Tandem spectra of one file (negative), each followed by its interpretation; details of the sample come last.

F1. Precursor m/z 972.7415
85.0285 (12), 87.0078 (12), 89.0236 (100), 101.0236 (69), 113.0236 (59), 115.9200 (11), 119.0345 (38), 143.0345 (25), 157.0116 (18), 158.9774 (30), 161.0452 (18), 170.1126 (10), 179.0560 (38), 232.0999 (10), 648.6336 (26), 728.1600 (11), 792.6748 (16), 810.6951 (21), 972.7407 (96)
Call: Losses from the precursor: C6H12O6 to 792.6748, C12H20O10 to 648.6336. No confident formula. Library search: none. Elutes at 836 s. CE 25.

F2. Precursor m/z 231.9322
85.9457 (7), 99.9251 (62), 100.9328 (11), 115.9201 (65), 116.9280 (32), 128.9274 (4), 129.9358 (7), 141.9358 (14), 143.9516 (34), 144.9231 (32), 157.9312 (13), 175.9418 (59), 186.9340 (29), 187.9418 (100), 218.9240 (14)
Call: Likely inorganic or metal-containing ion. Estimated probability 0.80. Elutes at 842 s. CE 25.

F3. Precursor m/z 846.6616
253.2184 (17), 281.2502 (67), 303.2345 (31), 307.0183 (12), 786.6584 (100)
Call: Ion formula probably C47H93NO9P-. Estimated probability 0.54. Elutes at 839 s. CE 25.
Assigned peaks: 253.2184 C16H29O2-; 281.2502 C18H33O2-; 303.2345 C20H31O2-

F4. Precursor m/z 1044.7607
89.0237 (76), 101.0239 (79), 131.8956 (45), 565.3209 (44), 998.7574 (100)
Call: Ion formula probably C57H106NO15-. Likely class: Sphingolipids. Estimated probability 0.81. Elutes at 831 s. CE 25.
Assigned peaks: 101.0239 C4H5O3-; 998.7574 C56H104NO13- loss of CH2O2

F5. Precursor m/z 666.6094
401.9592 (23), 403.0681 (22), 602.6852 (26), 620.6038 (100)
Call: The ion is C41H80NO5-. This scan alone may not settle the call. Elutes at 835 s. CE 25.

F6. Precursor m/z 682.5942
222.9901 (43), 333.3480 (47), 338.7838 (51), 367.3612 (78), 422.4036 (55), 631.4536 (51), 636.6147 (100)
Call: The ion is C42H81ClNO3-. This ion alone may not settle the call. Elutes at 840 s. CE 25.

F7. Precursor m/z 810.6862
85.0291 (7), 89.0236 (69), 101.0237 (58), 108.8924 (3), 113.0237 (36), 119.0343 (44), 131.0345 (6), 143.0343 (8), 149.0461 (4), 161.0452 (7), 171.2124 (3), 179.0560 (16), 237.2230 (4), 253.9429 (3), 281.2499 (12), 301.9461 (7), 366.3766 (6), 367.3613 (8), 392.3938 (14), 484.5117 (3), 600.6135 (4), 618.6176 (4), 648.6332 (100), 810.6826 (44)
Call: Lipid HexCer 42:1;O2 (C48H93NO8, [M-H]-); chains and positions are not fixed. Elutes at 840 s. CE 25.

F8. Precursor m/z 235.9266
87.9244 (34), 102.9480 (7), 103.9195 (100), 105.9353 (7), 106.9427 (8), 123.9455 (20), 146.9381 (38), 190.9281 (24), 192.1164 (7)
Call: Likely inorganic or metal-containing ion. Estimated probability 0.80. Elutes at 835 s. CE 25.

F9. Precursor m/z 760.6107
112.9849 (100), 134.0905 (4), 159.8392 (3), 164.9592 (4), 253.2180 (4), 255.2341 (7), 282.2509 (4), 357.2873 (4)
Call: The ion is C44H83NNaO7-. This ion alone may not settle the call. Elutes at 839 s. CE 25.

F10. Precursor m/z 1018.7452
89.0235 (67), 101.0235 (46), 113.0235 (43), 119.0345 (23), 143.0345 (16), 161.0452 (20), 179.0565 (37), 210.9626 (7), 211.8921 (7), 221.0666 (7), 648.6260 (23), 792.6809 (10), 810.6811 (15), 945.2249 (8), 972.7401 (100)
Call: Ion formula probably C55H104NO15-. This scan alone may not settle the call. Estimated probability 0.79. Elutes at 834 s. CE 25.
Assigned peaks: 119.0345 C4H7O4-; 143.0345 C6H7O4-; 161.0452 C6H9O5-; 179.0565 C6H11O6-; 221.0666 C8H13O7-; 972.7401 C54H102NO13- loss of CH2O2

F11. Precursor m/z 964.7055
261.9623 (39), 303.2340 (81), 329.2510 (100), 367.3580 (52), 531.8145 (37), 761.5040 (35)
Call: Probably PC 46:5, C54H98NO8P, as [M+HCOO]-. Estimated probability 0.74. Elutes at 835 s. CE 25.
Assigned peaks: 303.2340 C20H31O2-; 761.5040 C43H72NO8P-•

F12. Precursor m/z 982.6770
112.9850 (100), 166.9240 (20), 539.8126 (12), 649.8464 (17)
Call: Ion formula probably C52H98NNaO12P-. This ion alone may not settle the call. Elutes at 835 s. CE 25.

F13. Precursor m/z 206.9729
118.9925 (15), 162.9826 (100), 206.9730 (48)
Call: Likely inorganic or metal-containing ion. This scan alone may not settle the call. Estimated probability 0.78. Elutes at 834 s. CE 25.

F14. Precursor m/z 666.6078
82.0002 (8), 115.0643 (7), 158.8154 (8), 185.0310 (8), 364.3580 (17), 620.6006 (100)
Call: Ion formula probably C41H80NO5-. Likely class: Sphingolipids. Estimated probability 0.87. Elutes at 842 s. CE 25.
Assigned peaks: 620.6006 C40H78NO3- loss of CH2O2

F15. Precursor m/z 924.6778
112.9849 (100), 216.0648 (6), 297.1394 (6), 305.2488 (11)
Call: The ion is C50H93F3NO10-. This ion alone may not settle the call. Elutes at 841 s. CE 25.

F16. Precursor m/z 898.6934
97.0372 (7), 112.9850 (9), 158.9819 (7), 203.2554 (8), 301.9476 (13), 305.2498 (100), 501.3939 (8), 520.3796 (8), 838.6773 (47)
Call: A weak lead: PC O-42:3, C50H96NO7P, [M+HCOO]-. Estimated probability 0.52. Elutes at 836 s. CE 25.
Assigned peaks: 305.2498 C20H33O2-; 520.3796 C27H55NO6P-

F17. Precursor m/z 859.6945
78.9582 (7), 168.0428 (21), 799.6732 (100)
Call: Likely formula C47H95N2O6P ([M+HCOO]-, ion C48H96N2O8P-). Estimated probability 0.90. Elutes at 839 s. CE 25.
Assigned peaks: 168.0428 C4H11NO4P-; 799.6732 C46H92N2O6P- loss of C2H4O2

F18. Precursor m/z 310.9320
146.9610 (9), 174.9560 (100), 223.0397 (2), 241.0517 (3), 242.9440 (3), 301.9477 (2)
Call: Likely inorganic or metal-containing ion. Estimated probability 0.80. Elutes at 840 s. CE 25.

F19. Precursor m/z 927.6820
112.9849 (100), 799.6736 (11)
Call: The ion is C49H97N2NaO10P-. This ion alone may not settle the call. Elutes at 839 s. CE 25.

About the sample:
Organism or sample type: Homo sapiens
Acquired on: ABI Sciex 6600 TripleTOF
Genotype: wild type
Material: Cultured cells
Strain: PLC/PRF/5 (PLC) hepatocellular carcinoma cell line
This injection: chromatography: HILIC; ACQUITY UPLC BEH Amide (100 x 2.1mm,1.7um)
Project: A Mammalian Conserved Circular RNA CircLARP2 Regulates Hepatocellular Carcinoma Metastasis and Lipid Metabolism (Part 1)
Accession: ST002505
